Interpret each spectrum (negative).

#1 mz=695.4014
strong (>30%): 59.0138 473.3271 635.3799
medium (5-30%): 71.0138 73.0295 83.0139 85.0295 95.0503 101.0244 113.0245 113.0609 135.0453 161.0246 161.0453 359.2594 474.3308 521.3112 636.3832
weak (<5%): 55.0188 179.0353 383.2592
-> C37H59O12-; most likely C35H56O10 as [M+CH3COO]-. No structure assigned. Collision energy 27.5.
Peaks:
- m/z 59.0138 C2H3O2-
- m/z 71.0138 C3H3O2-
- m/z 73.0295 C3H5O2-
- m/z 83.0139 C4H3O2-
- m/z 85.0295 C4H5O2-
- m/z 95.0503 C6H7O-
- m/z 101.0244 C4H5O3-
- m/z 113.0245 C5H5O3-
- m/z 113.0609 C6H9O2-
- m/z 135.0453 C8H7O2-
- m/z 161.0246 C9H5O3-
- m/z 161.0453 C6H9O5-
- m/z 359.2594 C23H35O3-
- m/z 383.2592 C25H35O3-
- m/z 473.3271 C29H45O5-
- m/z 635.3799 C35H55O10- (loss of C2H4O2)

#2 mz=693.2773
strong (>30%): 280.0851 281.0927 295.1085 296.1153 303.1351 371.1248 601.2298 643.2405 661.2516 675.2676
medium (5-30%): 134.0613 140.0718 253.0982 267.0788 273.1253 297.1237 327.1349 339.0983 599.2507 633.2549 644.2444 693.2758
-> The ion is C35H41N4O11-. Collision energy 27.5.
Peaks:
- m/z 134.0613 C8H8NO-
- m/z 140.0718 C7H10NO2-
- m/z 253.0982 C15H13N2O2-
- m/z 267.0788 C15H11N2O3-
- m/z 273.1253 C15H17N2O3-
- m/z 280.0851 C16H12N2O3-•
- m/z 296.1153 C14H18NO6-
- m/z 303.1351 C16H19N2O4-
- m/z 327.1349 C18H19N2O4-
- m/z 371.1248 C19H19N2O6-
- m/z 601.2298 C29H35N3O11-•
- m/z 643.2405 C34H35N4O9- (loss of CH6O2)
- m/z 661.2516 C34H37N4O10- (loss of CH4O)
- m/z 675.2676 C35H39N4O10- (loss of H2O)
- m/z 693.2758 C35H41N4O11- precursor

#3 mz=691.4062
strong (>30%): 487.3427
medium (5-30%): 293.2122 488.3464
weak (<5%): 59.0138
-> [M-H]- of C38H60O11; a weak lead is CC(=O)OCC1OC(OC(=O)C23CCC(C)C(C)(O)C2C2=CCC4C5(C)CC(O)C(O)C(C)(C)C5CCC4(C)C2(C)CC3)C(O)C(O)C1O or something close to it. Collision energy 27.5.
Peaks:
- m/z 59.0138 C2H3O2-
- m/z 293.2122 C18H29O3-
- m/z 487.3427 C30H47O5-
Candidates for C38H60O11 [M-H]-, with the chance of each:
- CC(=O)OCC1OC(OC(=O)C23CCC(C)C(C)(O)C2C2=CCC4C5(C)CC(O)C(O)C(C)(C)C5CCC4(C)C2(C)CC3)C(O)C(O)C1O, p=0.29
- something else, p=0.71

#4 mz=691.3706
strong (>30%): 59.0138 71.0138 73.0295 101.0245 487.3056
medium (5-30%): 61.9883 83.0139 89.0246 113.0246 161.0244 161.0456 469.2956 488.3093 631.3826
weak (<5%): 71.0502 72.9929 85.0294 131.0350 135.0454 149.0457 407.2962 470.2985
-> C37H55O12-; most likely C37H56O12 as [M-H]-. No structure assigned. Collision energy 27.5.
Peaks:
- m/z 59.0138 C2H3O2-
- m/z 71.0138 C3H3O2-
- m/z 73.0295 C3H5O2-
- m/z 83.0139 C4H3O2-
- m/z 85.0294 C4H5O2-
- m/z 89.0246 C3H5O3-
- m/z 101.0245 C4H5O3-
- m/z 113.0246 C5H5O3-
- m/z 161.0244 C9H5O3-
- m/z 161.0456 C6H9O5-
- m/z 469.2956 C29H41O5-

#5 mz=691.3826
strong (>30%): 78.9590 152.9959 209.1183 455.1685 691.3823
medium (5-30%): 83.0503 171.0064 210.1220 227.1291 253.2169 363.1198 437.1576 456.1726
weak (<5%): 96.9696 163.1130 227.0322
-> Tentative composition C34H60O12P-. Collision energy 27.5.
Peaks:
- m/z 78.9590 O3P-
- m/z 83.0503 C5H7O-
- m/z 152.9959 C3H6O5P-
- m/z 163.1130 C11H15O-
- m/z 171.0064 C3H8O6P-
- m/z 209.1183 C12H17O3-
- m/z 227.1291 C12H19O4-
- m/z 455.1685 C18H32O11P-
- m/z 691.3823 C34H60O12P- precursor

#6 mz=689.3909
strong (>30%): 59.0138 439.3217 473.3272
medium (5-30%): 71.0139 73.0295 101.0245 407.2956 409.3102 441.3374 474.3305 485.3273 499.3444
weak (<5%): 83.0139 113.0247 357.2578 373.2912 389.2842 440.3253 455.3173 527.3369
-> C38H57O11-; most likely C38H58O11 as [M-H]-. No structure assigned. Collision energy 27.5.
Peaks:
- m/z 59.0138 C2H3O2-
- m/z 71.0139 C3H3O2-
- m/z 73.0295 C3H5O2-
- m/z 83.0139 C4H3O2-
- m/z 101.0245 C4H5O3-
- m/z 113.0247 C5H5O3-
- m/z 373.2912 C28H37-
- m/z 407.2956 C28H39O2-
- m/z 439.3217 C29H43O3-
- m/z 441.3374 C29H45O3-
- m/z 473.3272 C29H45O5-
- m/z 485.3273 C30H45O5-
- m/z 499.3444 C31H47O5-

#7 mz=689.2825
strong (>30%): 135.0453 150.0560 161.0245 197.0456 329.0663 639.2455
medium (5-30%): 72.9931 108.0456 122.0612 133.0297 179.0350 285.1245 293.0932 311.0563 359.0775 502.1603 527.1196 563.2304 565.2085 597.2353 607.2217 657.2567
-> Neutral losses: CH4O to 657.2567. Fragments with one fitting formula: 150.0560 C8H8NO2-, 122.0612 C7H8NO-, 108.0456 C6H6NO-, 72.9931 C2HO3-. Collision energy 27.5.

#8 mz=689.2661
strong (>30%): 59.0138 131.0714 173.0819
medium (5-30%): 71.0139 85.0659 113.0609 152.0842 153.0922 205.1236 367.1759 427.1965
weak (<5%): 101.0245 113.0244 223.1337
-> Tentative composition C31H45O17-. Collision energy 27.5.
Peaks:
- m/z 59.0138 C2H3O2-
- m/z 71.0139 C3H3O2-
- m/z 85.0659 C5H9O-
- m/z 113.0609 C6H9O2-
- m/z 131.0714 C6H11O3-
- m/z 153.0922 C9H13O2-
- m/z 173.0819 C8H13O4-
- m/z 205.1236 C13H17O2-

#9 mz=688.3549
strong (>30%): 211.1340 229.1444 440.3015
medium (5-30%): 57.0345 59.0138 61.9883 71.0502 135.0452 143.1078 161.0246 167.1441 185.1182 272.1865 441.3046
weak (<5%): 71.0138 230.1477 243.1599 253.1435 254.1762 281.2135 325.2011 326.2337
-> Fragments with one fitting formula: 167.1441 C11H19O-, 143.1078 C8H15O2-, 71.0502 C4H7O-, 59.0138 C2H3O2-, 57.0345 C3H5O-. Collision energy 27.5.

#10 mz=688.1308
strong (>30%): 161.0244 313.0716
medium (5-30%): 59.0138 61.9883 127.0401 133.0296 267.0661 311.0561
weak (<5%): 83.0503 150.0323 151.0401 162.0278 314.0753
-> Ranked ion formulas (unconfirmed): C34H26NO15- (score 0.53, explains 91%). The first would be C34H27NO15 as [M-H]-. If C34H26NO15-: main product ions: 313.0716 C17H13O6-, 311.0561 C17H11O6-, 267.0661 C16H11O4-, 161.0244 C9H5O3-, 133.0296 C8H5O2-, 127.0401 C6H7O3-, 59.0138 C2H3O2-. Collision energy 27.5.

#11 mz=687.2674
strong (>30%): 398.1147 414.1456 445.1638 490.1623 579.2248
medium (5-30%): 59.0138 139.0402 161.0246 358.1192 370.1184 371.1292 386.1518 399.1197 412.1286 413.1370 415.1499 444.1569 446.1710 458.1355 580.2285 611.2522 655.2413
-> Neutral losses: CH4O to 655.2413. Fragments with one fitting formula: 139.0402 C7H7O3-, 59.0138 C2H3O2-. Collision energy 27.5.

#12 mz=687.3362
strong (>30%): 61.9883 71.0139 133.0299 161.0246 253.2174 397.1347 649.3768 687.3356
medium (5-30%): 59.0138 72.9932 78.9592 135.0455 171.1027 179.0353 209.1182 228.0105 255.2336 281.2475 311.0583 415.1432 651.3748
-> Fragments with one fitting formula: 171.1027 C9H15O3-, 72.9932 C2HO3-, 71.0139 C3H3O2-, 59.0138 C2H3O2-. Collision energy 27.5.

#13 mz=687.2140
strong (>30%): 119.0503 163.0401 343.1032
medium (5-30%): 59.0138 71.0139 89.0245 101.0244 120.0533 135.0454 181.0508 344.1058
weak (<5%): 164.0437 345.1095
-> The ion is C30H39O18-. Collision energy 27.5.
Peaks:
- m/z 59.0138 C2H3O2-
- m/z 71.0139 C3H3O2-
- m/z 89.0245 C3H5O3-
- m/z 101.0244 C4H5O3-
- m/z 119.0503 C8H7O-
- m/z 135.0454 C8H7O2-
- m/z 163.0401 C9H7O3-
- m/z 181.0508 C9H9O4-

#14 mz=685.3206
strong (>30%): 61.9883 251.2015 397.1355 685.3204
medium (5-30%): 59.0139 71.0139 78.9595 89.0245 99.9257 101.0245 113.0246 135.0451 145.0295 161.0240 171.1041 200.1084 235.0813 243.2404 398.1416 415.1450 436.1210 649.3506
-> Fragments with one fitting formula: 113.0246 C5H5O3-, 101.0245 C4H5O3-, 89.0245 C3H5O3-, 71.0139 C3H3O2-, 59.0139 C2H3O2-. Collision energy 27.5.

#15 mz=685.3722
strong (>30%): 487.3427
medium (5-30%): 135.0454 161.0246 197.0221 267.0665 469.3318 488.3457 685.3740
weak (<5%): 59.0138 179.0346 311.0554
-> [M+Cl]- of C36H58O10; probably CC1(C)CCC2(C(=O)OC3OC(CO)C(O)C(O)C3O)CCC3(C)C(=CCC4C5(C)CC(O)C(O)C(C)(C)C5CCC43C)C2C1O or a near isomer. Class: Prenol lipids. Collision energy 27.5.
Peaks:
- m/z 59.0138 C2H3O2-
- m/z 135.0454 C8H7O2-
- m/z 161.0246 C9H5O3-
- m/z 197.0221 C6H10ClO5-
- m/z 267.0665 C16H11O4-
- m/z 311.0554 C11H16ClO8-
- m/z 469.3318 C24H50ClO6-
- m/z 487.3427 C30H47O5-
- m/z 685.3740 C36H58ClO10- precursor
Candidates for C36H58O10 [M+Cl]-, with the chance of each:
- Rosamultin, CC1CCC2(C(=O)OC3OC(CO)C(O)C(O)C3O)CCC3(C)C(=CCC4C5(C)CC(O)C(O)C(C)(C)C5CCC43C)C2C1(C)O, p=0.28
- Pedunculoside, CC1CCC2(C(=O)OC3OC(CO)C(O)C(O)C3O)CCC3(C)C(=CCC4C5(C)CCC(O)C(C)(CO)C5CCC43C)C2C1(C)O, p=0.14
- CC1(C)CCC2(C(=O)OC3OC(CO)C(O)C(O)C3O)CCC3(C)C(=CCC4C5(C)CC(O)C(O)C(C)(C)C5CCC43C)C2C1O, p=0.04
- CC1(C)CCC2(C(=O)OC3OC(CO)C(O)C(O)C3O)CCC3(C)C(=CCC4C5(C)CCC(O)C(C)(CO)C5CCC43C)C2C1O, p=0.03
- something else, p=0.51

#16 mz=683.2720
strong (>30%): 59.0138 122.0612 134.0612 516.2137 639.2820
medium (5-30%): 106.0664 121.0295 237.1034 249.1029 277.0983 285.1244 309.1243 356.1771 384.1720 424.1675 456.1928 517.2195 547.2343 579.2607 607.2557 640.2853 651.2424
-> Neutral losses: CO2 to 639.2820. Fragments with one fitting formula: 134.0612 C8H8NO-, 122.0612 C7H8NO-, 106.0664 C7H8N-, 59.0138 C2H3O2-. Collision energy 27.5.

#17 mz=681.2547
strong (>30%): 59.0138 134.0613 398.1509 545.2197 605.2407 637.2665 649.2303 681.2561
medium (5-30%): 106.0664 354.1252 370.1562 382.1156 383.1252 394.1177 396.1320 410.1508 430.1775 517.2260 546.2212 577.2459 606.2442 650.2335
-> Neutral losses: CH4O to 649.2303, CO2 to 637.2665. Fragments with one fitting formula: 106.0664 C7H8N-, 59.0138 C2H3O2-. Collision energy 27.5.

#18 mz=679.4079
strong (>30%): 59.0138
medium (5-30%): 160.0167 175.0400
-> Fragments with one fitting formula: 59.0138 C2H3O2-. Ranked ion formulas (unconfirmed): C38H55N4O7- (score 0.09, explains 96%). Collision energy 27.5.

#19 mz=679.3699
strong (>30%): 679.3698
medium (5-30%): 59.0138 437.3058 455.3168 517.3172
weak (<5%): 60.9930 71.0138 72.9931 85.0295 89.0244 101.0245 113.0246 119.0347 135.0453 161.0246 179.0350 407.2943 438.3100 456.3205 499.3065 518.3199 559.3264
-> [M-H]- of C36H56O12; probably Suavissimoside R1, CC1CCC2(C(=O)OC3OC(CO)C(O)C(O)C3O)CCC3(C)C(=CCC4C5(C)CC(O)C(O)C(C)(C(=O)O)C5CCC43C)C2C1(C)O or a near isomer. Class: Prenol lipids. Collision energy 27.5.
Peaks:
- m/z 59.0138 C2H3O2-
- m/z 60.9930 CHO3-
- m/z 71.0138 C3H3O2-
- m/z 89.0244 C3H5O3-
- m/z 101.0245 C4H5O3-
- m/z 113.0246 C5H5O3-
- m/z 135.0453 C8H7O2-
- m/z 161.0246 C9H5O3-
- m/z 437.3058 C29H41O3-
- m/z 455.3168 C29H43O4-
- m/z 499.3065 C30H43O6-
- m/z 517.3172 C30H45O7-
- m/z 679.3698 C36H55O12- precursor
Candidates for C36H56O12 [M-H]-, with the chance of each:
- Suavissimoside R1, CC1CCC2(C(=O)OC3OC(CO)C(O)C(O)C3O)CCC3(C)C(=CCC4C5(C)CC(O)C(O)C(C)(C(=O)O)C5CCC43C)C2C1(C)O, p=0.11
- something else, p=0.89

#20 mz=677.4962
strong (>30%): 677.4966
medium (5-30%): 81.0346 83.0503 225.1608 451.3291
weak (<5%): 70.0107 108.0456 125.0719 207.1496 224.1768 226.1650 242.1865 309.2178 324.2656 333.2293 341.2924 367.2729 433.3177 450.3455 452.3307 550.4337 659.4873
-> Tentative composition C36H65N6O6-. Collision energy 27.5.
Peaks:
- m/z 81.0346 C5H5O-
- m/z 83.0503 C5H7O-
- m/z 108.0456 C6H6NO-
- m/z 125.0719 C6H9N2O-
- m/z 224.1768 C12H22N3O-
- m/z 225.1608 C12H21N2O2-
- m/z 333.2293 C17H33O6-
- m/z 341.2924 C18H37N4O2-
- m/z 367.2729 C19H35N4O3-
- m/z 450.3455 C24H44N5O3-
- m/z 451.3291 C24H43N4O4-
- m/z 550.4337 C30H56N5O4-
- m/z 659.4873 C36H63N6O5- (loss of H2O)
- m/z 677.4966 C36H65N6O6- precursor

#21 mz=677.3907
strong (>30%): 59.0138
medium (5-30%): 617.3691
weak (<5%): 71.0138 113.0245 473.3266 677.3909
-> Ranked ion formulas (unconfirmed): C37H57O11- (score 0.89, explains 82%). The first would be C37H58O11 as [M-H]-. If C37H57O11-: fragment formulas: 617.3691 C35H53O9-, 113.0245 C5H5O3-, 71.0138 C3H3O2-, 59.0138 C2H3O2-. Collision energy 27.5.

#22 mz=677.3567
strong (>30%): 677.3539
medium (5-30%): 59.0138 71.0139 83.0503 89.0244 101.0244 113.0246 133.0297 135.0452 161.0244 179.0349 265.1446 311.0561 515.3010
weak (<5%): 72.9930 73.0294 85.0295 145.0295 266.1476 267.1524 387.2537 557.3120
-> Fragments with one fitting formula: 113.0246 C5H5O3-, 101.0244 C4H5O3-, 89.0244 C3H5O3-, 85.0295 C4H5O2-, 83.0503 C5H7O-, 73.0294 C3H5O2-, 72.9930 C2HO3-, 71.0139 C3H3O2-, 59.0138 C2H3O2-. Collision energy 27.5.

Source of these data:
Organism listed for the study: Perilla frutescens
Mass spectrometer: Q Exactive
Title: Reference metabolome of Perilla frutescens, several tissues, redundant spectra removed
